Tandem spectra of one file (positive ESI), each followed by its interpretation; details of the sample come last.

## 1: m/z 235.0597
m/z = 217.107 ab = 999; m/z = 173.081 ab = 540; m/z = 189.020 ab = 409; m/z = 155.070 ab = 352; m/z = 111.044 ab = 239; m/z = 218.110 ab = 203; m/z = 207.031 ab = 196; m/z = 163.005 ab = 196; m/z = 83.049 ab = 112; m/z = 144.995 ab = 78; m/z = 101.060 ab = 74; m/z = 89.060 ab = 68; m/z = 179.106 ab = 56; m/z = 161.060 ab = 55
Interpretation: Ion formula C12H11O5+; adduct and structure open. This ion alone may not settle the call. Some main peaks are unassigned, so the spectrum may be mixed. RT 181 s.

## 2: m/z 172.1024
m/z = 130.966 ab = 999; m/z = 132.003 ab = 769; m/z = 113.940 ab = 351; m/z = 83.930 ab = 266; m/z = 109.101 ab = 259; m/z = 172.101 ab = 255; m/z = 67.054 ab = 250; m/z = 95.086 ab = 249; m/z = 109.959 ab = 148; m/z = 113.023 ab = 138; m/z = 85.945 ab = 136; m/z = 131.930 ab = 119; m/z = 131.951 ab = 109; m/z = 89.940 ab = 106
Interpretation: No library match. Formula: undetermined. Small ions: 109.101 C8H13+, 95.086 C7H11+. RT 194 s.

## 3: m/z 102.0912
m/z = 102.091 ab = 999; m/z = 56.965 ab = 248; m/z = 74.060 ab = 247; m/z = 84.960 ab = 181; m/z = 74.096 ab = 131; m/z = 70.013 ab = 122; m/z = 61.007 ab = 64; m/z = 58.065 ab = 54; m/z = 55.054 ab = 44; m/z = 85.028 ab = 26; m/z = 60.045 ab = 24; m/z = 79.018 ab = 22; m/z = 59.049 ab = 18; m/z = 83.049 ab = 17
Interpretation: Ion formula C5H12NO+; adduct and structure open. RT 177 s.

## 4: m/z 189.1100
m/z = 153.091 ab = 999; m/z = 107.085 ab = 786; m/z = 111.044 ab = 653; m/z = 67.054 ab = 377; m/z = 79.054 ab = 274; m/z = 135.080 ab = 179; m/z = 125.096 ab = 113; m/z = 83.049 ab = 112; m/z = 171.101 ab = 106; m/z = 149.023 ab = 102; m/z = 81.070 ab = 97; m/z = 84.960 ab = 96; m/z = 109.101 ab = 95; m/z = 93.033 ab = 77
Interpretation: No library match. Formula: undetermined. RT 173 s.

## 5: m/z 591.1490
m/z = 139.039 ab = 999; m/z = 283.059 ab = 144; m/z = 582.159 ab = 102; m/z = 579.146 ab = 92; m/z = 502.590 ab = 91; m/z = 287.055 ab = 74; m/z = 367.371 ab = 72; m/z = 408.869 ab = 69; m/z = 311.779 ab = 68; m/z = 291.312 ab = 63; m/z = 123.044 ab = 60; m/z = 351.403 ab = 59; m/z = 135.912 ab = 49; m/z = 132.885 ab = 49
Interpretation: Ion formula probably C31H27O12+. RT 137 s.
Chance of each structure for C31H26O12 [M+H]+: CCOC(=O)c1cc(C2Oc3cc(O)cc(O)c3CC2O)cc2c1C(=O)C(=O)C=C2C1Oc2cc(O)cc(O)c2CC1O: 14% | Oc1cc(O)c2c(c1)OC(c1ccc(O)c(O)c1)C(O)C2c1c(O)cc(O)c2c1OC1c3cc(O)c(O)cc3COC1C2: 4% | not listed: 82%

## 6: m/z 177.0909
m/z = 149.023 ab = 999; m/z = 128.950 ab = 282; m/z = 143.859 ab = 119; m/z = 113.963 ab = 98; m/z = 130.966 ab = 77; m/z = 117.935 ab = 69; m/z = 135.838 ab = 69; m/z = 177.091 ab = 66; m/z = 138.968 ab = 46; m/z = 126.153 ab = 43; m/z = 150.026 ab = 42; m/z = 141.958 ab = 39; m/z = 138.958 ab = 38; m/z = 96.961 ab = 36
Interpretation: Ion formula C11H13O2+; adduct and structure open. This ion alone may not settle the call. Some main peaks are unassigned, so the spectrum may be mixed. RT 146 s.

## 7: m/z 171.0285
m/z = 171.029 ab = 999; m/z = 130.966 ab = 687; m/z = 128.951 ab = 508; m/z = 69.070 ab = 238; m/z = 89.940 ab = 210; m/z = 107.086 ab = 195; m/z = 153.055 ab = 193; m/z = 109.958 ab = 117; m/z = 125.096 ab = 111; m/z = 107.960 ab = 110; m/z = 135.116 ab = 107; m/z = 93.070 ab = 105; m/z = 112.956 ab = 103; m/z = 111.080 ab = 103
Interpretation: Ion C7H7O5+, likely [M+H]+ of C7H6O5; structure open. RT 201 s.

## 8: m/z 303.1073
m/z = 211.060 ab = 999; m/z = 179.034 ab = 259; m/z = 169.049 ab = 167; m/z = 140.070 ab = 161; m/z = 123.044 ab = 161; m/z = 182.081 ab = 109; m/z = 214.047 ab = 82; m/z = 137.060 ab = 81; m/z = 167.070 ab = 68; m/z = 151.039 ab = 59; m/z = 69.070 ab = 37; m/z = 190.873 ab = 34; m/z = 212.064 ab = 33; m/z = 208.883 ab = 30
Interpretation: Ion formula probably C13H19O8+. This ion alone may not settle the call. RT 164 s.

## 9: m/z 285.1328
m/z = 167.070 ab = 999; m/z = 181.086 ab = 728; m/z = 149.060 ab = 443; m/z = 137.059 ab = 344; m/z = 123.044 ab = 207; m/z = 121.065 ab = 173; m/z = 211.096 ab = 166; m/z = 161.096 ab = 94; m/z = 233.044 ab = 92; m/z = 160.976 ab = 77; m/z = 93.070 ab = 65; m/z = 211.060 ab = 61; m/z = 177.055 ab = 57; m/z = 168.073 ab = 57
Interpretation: Ion C14H21O6+, likely [M+H]+ of C14H20O6; structure open. RT 168 s.

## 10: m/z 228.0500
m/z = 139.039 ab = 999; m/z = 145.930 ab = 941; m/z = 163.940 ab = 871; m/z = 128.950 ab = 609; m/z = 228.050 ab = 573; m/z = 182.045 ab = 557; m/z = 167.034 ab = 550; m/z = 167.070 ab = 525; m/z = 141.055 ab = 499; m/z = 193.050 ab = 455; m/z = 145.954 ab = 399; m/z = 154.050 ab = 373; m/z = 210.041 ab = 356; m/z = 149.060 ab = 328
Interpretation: Ion formula C9H10NO6+; adduct and structure open. RT 147 s.

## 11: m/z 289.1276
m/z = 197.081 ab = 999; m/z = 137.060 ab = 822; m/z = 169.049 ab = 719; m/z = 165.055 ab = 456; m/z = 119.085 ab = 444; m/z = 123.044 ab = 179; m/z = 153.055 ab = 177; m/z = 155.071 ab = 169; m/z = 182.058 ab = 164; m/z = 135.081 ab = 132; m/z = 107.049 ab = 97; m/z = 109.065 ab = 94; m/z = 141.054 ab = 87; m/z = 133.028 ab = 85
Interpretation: Ion formula probably C13H21O7+. RT 135 s.

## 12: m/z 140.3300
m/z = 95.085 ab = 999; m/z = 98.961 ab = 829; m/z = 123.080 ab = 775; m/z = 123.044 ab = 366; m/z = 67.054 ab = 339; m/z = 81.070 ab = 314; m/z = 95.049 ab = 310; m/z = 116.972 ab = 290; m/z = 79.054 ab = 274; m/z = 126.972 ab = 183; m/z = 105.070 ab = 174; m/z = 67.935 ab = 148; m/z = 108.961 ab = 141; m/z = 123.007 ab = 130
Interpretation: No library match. Formula: undetermined. RT 163 s.

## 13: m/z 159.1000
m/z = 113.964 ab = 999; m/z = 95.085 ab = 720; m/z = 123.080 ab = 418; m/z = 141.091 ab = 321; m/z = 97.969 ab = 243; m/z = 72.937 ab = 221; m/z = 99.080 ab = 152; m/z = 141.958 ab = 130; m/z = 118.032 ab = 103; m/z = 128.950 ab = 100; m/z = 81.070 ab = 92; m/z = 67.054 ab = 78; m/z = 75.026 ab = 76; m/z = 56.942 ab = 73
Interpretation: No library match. Formula: undetermined. Small ions: 95.085 C7H11+, 81.070 C6H9+, 67.054 C5H7+. RT 200 s.

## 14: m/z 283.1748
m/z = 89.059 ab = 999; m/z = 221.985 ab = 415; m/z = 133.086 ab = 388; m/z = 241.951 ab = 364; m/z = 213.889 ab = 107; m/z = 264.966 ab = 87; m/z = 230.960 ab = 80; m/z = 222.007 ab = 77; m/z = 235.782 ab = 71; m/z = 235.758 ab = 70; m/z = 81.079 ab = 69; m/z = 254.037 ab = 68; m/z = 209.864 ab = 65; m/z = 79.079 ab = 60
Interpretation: Tentatively Hexaethylene glycol, OCCOCCOCCOCCOCCOCCO or a related isomer (C12H26O7, [M+H]+). RT 155 s.
Chance of each structure for C12H26O7 [M+H]+: Hexaethylene glycol, OCCOCCOCCOCCOCCOCCO: 45% | not listed: 55%

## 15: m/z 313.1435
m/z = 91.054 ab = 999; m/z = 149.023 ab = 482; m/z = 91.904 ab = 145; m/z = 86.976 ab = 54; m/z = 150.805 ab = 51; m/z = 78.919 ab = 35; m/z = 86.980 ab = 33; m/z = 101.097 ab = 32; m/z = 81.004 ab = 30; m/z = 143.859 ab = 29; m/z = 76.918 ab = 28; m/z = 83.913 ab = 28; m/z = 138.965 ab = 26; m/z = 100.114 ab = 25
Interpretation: Likely Benzyl butyl phthalate, CCCCOC(=O)c1ccccc1C(=O)OCc1ccccc1 or a close isomer (C19H20O4, [M+H]+). Likely class: Benzene and substituted derivatives. RT 142 s.
Chance of each structure for C19H20O4 [M+H]+: Benzyl butyl phthalate, CCCCOC(=O)c1ccccc1C(=O)OCc1ccccc1: 28% | 1-O-benzyl 2-O-(2-methylpropyl) benzene-1,2-dicarboxylate, CC(C)COC(=O)c1ccccc1C(=O)OCc1ccccc1: 3% | not listed: 69%

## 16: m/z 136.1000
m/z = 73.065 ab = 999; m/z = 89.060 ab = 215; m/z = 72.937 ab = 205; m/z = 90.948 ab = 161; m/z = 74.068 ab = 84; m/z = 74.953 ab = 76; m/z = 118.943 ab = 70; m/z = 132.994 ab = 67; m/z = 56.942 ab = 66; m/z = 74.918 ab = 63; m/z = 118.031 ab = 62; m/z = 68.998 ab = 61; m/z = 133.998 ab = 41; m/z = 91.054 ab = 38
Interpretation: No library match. Formula: undetermined. RT 203 s.

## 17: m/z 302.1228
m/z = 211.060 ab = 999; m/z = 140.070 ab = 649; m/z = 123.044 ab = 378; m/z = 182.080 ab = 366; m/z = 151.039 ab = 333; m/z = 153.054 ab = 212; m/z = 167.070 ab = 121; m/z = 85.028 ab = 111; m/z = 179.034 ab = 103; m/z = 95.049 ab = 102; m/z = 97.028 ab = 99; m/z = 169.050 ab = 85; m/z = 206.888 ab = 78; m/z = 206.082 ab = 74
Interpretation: Ion C13H20NO7+, likely [M+H]+ of C13H19NO7; structure open. RT 168 s.

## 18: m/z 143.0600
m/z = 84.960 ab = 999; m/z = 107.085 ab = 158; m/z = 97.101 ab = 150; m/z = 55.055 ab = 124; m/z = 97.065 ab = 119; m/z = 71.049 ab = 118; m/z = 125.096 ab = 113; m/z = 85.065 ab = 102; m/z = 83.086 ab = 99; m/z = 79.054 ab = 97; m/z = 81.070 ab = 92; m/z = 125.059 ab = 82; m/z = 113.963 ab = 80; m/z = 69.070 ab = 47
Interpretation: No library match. Formula: undetermined. RT 139 s.

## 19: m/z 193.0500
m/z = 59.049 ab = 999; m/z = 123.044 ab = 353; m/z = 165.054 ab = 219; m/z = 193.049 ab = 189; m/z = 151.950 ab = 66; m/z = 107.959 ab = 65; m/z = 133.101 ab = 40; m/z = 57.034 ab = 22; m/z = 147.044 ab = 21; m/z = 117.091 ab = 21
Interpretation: Ion formula C10H9O4+; adduct and structure open. RT 202 s.

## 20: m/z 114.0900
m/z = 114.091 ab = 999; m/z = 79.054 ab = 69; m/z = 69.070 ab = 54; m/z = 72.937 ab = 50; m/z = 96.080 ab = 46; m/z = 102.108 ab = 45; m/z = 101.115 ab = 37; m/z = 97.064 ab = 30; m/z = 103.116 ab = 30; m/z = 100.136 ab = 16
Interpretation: Ion C6H12NO+, likely [M+H]+ of C6H11NO; structure open. RT 178 s.
Chance of each structure: Caprolactam, OC1=NCCCCC1 as [M+H]+: 11% | Aminocaproic acid, NCCCCCC(=O)O as [M+H-H2O]+: 11% | Cyclohexanone oxime, ON=C1CCCCC1 as [M+H]+: 7% | not listed: 71%

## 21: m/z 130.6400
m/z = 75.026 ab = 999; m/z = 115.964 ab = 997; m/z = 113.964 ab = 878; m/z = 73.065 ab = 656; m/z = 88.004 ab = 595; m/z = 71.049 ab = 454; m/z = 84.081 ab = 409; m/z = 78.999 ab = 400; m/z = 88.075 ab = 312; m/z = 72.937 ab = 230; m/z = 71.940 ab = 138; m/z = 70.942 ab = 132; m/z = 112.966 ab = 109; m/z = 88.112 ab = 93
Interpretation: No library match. Formula: undetermined. RT 180 s.

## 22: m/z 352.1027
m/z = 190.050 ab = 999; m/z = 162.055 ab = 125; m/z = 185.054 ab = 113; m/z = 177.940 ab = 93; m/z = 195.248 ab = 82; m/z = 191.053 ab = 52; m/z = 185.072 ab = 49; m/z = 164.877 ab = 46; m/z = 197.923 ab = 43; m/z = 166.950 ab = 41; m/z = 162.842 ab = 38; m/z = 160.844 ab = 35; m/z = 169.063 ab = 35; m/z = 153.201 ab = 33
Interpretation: Ion formula probably C16H18NO8+. RT 203 s.

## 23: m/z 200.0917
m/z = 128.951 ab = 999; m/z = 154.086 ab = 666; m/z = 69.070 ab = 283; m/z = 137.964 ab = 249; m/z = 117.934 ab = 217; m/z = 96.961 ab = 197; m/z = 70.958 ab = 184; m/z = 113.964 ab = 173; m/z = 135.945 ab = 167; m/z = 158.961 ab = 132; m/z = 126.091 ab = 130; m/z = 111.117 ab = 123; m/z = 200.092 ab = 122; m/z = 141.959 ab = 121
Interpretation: Ion formula probably C9H14NO4+. Some main peaks are unassigned, so the spectrum may be mixed. RT 181 s.

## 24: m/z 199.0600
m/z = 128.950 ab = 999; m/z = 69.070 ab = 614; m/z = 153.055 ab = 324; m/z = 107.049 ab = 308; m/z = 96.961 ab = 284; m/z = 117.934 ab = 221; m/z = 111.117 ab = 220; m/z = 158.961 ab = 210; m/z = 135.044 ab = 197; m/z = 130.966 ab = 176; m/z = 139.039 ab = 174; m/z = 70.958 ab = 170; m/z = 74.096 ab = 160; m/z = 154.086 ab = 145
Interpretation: Ion C9H11O5+, likely [M+H]+ of C9H10O5; structure open. Some main peaks are unassigned, so the spectrum may be mixed. RT 176 s.

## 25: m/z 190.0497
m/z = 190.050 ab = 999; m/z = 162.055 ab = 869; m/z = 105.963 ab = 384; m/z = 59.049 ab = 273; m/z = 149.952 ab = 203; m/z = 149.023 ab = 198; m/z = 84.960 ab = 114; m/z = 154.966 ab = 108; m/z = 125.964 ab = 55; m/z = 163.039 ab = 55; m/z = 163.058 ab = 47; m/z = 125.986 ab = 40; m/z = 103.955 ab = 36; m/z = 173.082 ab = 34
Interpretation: Ion C10H8NO3+, likely [M+H]+ of C10H7NO3; structure open. RT 201 s.

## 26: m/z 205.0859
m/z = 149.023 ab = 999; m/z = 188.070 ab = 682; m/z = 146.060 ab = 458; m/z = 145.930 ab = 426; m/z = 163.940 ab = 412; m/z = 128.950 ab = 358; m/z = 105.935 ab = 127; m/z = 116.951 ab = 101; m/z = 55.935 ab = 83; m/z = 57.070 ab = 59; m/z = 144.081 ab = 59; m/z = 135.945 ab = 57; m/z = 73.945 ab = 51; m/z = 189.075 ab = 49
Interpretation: Ion formula probably C12H13O3+. Some main peaks are unassigned, so the spectrum may be mixed. RT 166 s.

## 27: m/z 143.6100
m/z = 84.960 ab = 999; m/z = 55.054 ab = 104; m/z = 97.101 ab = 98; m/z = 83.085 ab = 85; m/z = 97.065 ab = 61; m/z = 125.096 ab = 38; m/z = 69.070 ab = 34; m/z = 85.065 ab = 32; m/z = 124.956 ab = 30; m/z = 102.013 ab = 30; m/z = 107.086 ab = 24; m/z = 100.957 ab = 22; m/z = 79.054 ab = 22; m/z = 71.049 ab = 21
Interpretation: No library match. Formula: undetermined. RT 196 s.

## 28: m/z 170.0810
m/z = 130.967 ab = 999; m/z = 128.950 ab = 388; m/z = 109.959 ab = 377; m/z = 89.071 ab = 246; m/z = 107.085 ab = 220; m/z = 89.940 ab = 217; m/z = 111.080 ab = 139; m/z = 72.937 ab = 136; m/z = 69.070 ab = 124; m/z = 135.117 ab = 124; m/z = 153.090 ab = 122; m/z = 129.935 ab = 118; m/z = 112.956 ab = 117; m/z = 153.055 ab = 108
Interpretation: Ion formula C8H12NO3+; adduct and structure open. Some main peaks are unassigned, so the spectrum may be mixed. RT 135 s.

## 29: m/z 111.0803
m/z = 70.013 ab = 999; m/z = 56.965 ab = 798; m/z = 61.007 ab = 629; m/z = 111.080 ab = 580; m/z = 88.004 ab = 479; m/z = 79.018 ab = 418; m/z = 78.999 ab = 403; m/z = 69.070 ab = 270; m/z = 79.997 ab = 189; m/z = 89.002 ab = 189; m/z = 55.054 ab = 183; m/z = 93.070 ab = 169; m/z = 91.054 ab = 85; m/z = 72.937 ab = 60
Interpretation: Ion C7H11O+, likely [M+H]+ of C7H10O; structure open. Some main peaks are unassigned, so the spectrum may be mixed. RT 193 s.

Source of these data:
Listed for the study as a whole: Bacteria, Fungi
Mass spectrometer: Q Exactive Plus
Method: reverse phase LC-MS/MS, Q Exactive Plus
Material: wood shavings extract
Extract: 50% methanol soak
Study: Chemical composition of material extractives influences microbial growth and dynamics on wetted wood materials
Keywords: metabolomics, built environment, wood
Repository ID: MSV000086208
